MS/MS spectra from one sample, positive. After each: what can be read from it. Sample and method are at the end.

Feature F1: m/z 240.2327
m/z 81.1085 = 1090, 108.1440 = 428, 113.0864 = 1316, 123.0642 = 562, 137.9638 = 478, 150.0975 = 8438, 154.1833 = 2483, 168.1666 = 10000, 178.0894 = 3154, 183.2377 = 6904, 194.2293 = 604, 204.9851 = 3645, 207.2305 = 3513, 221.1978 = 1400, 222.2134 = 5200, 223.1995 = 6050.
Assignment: Ion formula probably C15H30NO+. This scan alone may not settle the call. Much of the strong signal is not assigned to this ion. Retention time: 5.9 min.

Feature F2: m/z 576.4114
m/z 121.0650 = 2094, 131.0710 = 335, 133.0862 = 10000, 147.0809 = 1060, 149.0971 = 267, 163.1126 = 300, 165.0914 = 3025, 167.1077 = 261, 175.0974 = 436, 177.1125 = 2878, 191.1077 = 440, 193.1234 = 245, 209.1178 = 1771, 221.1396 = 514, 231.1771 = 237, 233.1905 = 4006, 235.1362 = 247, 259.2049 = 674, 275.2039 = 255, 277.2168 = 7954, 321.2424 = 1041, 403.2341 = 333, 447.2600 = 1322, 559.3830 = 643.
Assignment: Tentatively Anapoe-X-114, CC(C)(C)CC(C)(C)c1ccc(OCCOCCOCCOCCOCCOCCOCCOCCO)cc1 (C30H54O9, [M+NH4]+). Likely class: Benzene and substituted derivatives. Estimated probability 0.61. Retention time: 5.9 min.
Ranked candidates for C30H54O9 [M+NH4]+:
- 61% Anapoe-X-114, CC(C)(C)CC(C)(C)c1ccc(OCCOCCOCCOCCOCCOCCOCCOCCO)cc1
- 39% not listed

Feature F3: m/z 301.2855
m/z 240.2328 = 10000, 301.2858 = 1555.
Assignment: Likely formula C17H36N2O2 ([M+H]+, ion C17H37N2O2+). Estimated probability 0.72. Retention time: 6.0 min.
Ranked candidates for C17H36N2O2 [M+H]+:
- 48% lauramidopropyl dimethylamine oxide, CCCCCCCCCCCC(=O)NCCC[N+](C)(C)[O-]
- 7% N-[2-(2-hydroxyethylamino)ethyl]tridecanamide, CCCCCCCCCCCCC(=O)NCCNCCO
- 4% N-[3-(2-hydroxyethylamino)propyl]dodecanamide, CCCCCCCCCCCC(=O)NCCCNCCO
- 41% not listed

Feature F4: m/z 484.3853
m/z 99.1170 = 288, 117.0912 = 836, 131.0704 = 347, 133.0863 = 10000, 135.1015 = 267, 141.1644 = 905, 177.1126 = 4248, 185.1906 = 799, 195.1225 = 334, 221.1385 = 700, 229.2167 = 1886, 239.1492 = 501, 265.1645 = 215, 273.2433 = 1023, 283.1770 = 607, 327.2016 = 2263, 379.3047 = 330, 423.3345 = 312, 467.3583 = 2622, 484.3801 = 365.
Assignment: Losses from the precursor: NH3 to 467.3583. Tentatively CCCCCCCCCCOCCOCCOCCOCCOCCOCCOCCO or a related isomer (C24H50O8, [M+NH4]+). Likely class: Organooxygen compounds. Estimated probability 0.55. Retention time: 6.1 min.
Ranked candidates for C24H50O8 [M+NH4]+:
- 55% CCCCCCCCCCOCCOCCOCCOCCOCCOCCOCCO
- 4% CC(C)CCCCCCCOCCOCCOCCOCCOCCOCCOCCO
- 41% not listed

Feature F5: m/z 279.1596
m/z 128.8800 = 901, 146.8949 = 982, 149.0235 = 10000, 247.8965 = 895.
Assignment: Likely formula C16H22O4 ([M+H]+, ion C16H23O4+). Likely class: Benzene and substituted derivatives. Estimated probability 0.78. Retention time: 6.1 min.
Ranked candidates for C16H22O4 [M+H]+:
- 30% Dibutyl phthalate, CCCCOC(=O)c1ccccc1C(=O)OCCCC
- 7% Diisobutyl phthalate, CC(C)COC(=O)c1ccccc1C(=O)OCC(C)C
- 5% Octyl hydrogen phthalate, CCCCCCCCOC(=O)c1ccccc1C(=O)O
- 58% not listed

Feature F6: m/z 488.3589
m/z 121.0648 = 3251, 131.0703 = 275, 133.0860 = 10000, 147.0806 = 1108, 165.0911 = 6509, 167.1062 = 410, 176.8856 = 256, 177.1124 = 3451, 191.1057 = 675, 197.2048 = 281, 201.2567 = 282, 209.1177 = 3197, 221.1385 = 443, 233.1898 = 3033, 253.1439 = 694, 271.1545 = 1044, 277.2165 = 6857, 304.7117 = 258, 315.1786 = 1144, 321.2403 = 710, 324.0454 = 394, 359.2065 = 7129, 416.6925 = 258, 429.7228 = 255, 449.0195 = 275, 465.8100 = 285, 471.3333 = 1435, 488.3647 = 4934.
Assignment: Losses from the precursor: NH3 to 471.3333. [M+NH4]+ of C26H46O7, probably CC(C)(C)CC(C)(C)c1ccc(OCCOCCOCCOCCOCCOCCO)cc1. Likely class: Benzene and substituted derivatives. Estimated probability 0.73. Retention time: 6.1 min.
Ranked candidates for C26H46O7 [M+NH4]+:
- 73% CC(C)(C)CC(C)(C)c1ccc(OCCOCCOCCOCCOCCOCCO)cc1
- 27% not listed

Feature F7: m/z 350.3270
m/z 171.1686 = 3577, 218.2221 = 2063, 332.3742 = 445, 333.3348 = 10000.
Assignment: Ion formula probably C19H44NO4+. This ion alone may not settle the call. Much of the strong signal is not assigned to this ion. Retention time: 6.1 min.

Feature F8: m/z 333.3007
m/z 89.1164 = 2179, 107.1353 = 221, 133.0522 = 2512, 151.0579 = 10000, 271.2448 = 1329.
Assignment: Ion formula probably C19H41O4+. This scan alone may not settle the call. Much of the strong signal is not assigned to this ion. Retention time: 6.2 min.

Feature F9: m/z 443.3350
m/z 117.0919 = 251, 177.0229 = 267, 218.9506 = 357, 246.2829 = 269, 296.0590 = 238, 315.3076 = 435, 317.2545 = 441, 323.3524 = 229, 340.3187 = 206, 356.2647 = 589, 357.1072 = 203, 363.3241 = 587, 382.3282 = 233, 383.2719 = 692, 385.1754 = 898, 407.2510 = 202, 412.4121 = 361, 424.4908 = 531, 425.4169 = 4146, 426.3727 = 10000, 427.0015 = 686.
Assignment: Ion formula probably C23H48NaO6+. This ion alone may not settle the call. Much of the strong signal is not assigned to this ion. Retention time: 6.3 min.

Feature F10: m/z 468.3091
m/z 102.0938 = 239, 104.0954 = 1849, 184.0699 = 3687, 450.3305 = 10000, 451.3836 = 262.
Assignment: Ion formula C22H47NO7P+; adduct and structure open. Much of the strong signal is not assigned to this ion. Retention time: 6.3 min.

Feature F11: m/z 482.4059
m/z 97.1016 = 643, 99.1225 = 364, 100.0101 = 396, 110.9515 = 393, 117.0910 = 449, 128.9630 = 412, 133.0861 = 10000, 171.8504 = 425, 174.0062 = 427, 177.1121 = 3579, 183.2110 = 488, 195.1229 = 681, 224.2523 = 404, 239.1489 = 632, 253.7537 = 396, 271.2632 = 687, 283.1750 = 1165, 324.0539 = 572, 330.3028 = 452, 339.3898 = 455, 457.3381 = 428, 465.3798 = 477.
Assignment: Likely formula C25H52O7 ([M+NH4]+, ion C25H56NO7+). This scan alone may not settle the call. Estimated probability 0.84. Retention time: 6.3 min.
Ranked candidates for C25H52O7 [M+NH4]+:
- 19% CCCCCCCCCCCCCOCCOCCOCCOCCOCCOCCO
- 6% CCCCCCCCCCCC(C)OCCOCCOCCOCCOCCOCCO (in silico)
- 75% not listed

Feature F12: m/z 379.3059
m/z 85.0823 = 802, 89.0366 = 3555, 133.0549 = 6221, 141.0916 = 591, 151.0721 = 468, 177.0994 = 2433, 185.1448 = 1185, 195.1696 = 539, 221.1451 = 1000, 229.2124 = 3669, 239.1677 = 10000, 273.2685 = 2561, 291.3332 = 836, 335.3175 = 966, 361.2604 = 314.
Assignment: Ion formula C20H43O6+; adduct and structure open. This scan alone may not settle the call. Much of the strong signal is not assigned to this ion. Retention time: 6.4 min.

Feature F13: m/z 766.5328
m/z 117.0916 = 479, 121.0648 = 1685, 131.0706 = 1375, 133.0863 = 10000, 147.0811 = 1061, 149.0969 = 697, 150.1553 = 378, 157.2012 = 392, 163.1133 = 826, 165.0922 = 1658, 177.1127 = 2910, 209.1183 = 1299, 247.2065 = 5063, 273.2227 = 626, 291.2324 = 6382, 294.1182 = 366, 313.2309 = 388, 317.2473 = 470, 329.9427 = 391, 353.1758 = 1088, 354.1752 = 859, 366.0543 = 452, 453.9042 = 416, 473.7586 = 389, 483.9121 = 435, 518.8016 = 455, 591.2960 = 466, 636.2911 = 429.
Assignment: Tentatively CCCCCCCCCc1ccc(OCCOCCOCCOCCOCCOCCOCCOCCOCCOCCOCCOCCO)cc1 or a related isomer (C39H72O13, [M+NH4]+). Likely class: Phenol ethers. Estimated probability 0.52. Retention time: 6.4 min.
Ranked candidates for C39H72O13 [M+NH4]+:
- 36% CCCCCCCCCc1ccc(OCCOCCOCCOCCOCCOCCOCCOCCOCCOCCOCCOCCO)cc1
- 4% CCC(C)CCC(CC)c1ccc(OCCOCCOCCOCCOCCOCCOCCOCCOCCOCCOCCOCCO)cc1
- 3% CCCCCCC(C)(C)c1ccc(OCCOCCOCCOCCOCCOCCOCCOCCOCCOCCOCCOCCO)cc1
- 57% not listed

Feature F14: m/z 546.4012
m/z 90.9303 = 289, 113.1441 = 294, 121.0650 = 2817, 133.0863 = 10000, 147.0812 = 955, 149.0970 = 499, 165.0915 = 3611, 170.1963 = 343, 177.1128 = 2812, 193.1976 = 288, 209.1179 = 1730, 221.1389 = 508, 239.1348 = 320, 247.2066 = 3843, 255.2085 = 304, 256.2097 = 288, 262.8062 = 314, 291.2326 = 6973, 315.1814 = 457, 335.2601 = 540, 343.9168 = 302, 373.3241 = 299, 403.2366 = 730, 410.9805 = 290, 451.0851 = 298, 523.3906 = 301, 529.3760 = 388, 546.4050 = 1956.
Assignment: Tentatively CCCCCCCCCc1ccc(OCCOCCOCCOCCOCCOCCOCCO)cc1 or a related isomer (C29H52O8, [M+NH4]+). Estimated probability 0.51. Retention time: 6.4 min.
Ranked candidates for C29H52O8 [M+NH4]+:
- 21% CCCCCCCCCc1ccc(OCCOCCOCCOCCOCCOCCOCCO)cc1
- 17% CCCCCCC(C)(C)c1ccc(OCCOCCOCCOCCOCCOCCOCCO)cc1
- 62% not listed

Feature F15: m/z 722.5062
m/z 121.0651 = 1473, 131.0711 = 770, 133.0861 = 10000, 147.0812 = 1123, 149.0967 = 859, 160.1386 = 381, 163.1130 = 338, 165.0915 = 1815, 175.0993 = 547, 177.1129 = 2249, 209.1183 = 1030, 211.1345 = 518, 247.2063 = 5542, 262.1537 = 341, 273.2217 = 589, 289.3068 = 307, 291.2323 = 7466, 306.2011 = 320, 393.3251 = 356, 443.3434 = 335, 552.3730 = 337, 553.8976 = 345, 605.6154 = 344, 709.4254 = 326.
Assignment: Tentatively CCCCCCCCCc1ccc(OCCOCCOCCOCCOCCOCCOCCOCCOCCOCCOCCO)cc1 or a related isomer (C37H68O12, [M+NH4]+). Likely class: Phenol ethers. Estimated probability 0.53. Retention time: 6.4 min.
Ranked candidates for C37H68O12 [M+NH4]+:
- 39% CCCCCCCCCc1ccc(OCCOCCOCCOCCOCCOCCOCCOCCOCCOCCOCCO)cc1
- 5% CCCCCCC(C)(C)c1ccc(OCCOCCOCCOCCOCCOCCOCCOCCOCCOCCOCCO)cc1
- 5% CCC(C)CCC(CC)c1ccc(OCCOCCOCCOCCOCCOCCOCCOCCOCCOCCOCCO)cc1
- 4% CCCCCC(C)(CC)c1ccc(OCCOCCOCCOCCOCCOCCOCCOCCOCCOCCOCCO)cc1
- 47% not listed

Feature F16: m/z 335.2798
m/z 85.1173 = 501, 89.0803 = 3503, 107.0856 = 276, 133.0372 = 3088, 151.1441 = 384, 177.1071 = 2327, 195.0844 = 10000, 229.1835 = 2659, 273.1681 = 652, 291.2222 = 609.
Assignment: Ion formula C18H39O5+; adduct and structure open. This scan alone may not settle the call. Much of the strong signal is not assigned to this ion. Retention time: 6.5 min.

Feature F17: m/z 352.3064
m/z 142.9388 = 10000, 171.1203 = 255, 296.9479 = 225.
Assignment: Ion formula probably C18H42NO5+. This ion alone may not settle the call. Much of the strong signal is not assigned to this ion. Retention time: 6.5 min.

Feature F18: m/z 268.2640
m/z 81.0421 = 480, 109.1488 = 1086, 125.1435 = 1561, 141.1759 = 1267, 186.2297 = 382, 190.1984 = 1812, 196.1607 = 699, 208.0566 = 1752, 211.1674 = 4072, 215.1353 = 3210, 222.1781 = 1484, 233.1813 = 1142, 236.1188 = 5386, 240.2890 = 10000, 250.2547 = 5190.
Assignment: Losses from the precursor: H2O to 250.2547. Ion formula probably C17H34NO+. This scan alone may not settle the call. Much of the strong signal is not assigned to this ion. Retention time: 6.5 min.

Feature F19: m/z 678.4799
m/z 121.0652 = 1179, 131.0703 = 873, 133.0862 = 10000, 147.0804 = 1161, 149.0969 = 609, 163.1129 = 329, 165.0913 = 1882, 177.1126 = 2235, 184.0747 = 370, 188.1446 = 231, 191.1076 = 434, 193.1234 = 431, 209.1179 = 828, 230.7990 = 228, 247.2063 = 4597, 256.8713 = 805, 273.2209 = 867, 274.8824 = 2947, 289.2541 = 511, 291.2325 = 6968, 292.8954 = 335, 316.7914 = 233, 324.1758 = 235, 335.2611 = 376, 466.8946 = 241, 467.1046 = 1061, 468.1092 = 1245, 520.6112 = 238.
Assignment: Tentatively CCCCCCCCCc1ccc(OCCOCCOCCOCCOCCOCCOCCOCCOCCOCCO)cc1 or a related isomer (C35H64O11, [M+NH4]+). Likely class: Phenol ethers. Estimated probability 0.52. Retention time: 6.5 min.
Ranked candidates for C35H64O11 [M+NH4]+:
- 34% CCCCCCCCCc1ccc(OCCOCCOCCOCCOCCOCCOCCOCCOCCOCCO)cc1
- 6% CC(C)CC(C)CC(C)c1ccc(OCCOCCOCCOCCOCCOCCOCCOCCOCCOCCO)cc1
- 6% CCC(C)CCC(CC)c1ccc(OCCOCCOCCOCCOCCOCCOCCOCCOCCOCCO)cc1
- 4% CCCCCCC(C)(C)c1ccc(OCCOCCOCCOCCOCCOCCOCCOCCOCCOCCO)cc1
- 3% CC(C)CCCCCCc1ccc(OCCOCCOCCOCCOCCOCCOCCOCCOCCOCCO)cc1
- 47% not listed

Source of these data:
Species: Homo sapiens
Acquired on: LTQ Orbitrap Velos
Study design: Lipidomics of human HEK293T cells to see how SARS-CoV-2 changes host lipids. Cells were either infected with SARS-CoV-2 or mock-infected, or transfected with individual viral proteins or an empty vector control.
Time: 48 h
Treatment: viral protein orf10 plasmid
Strain: HEK293T
Material: cells
Dataset: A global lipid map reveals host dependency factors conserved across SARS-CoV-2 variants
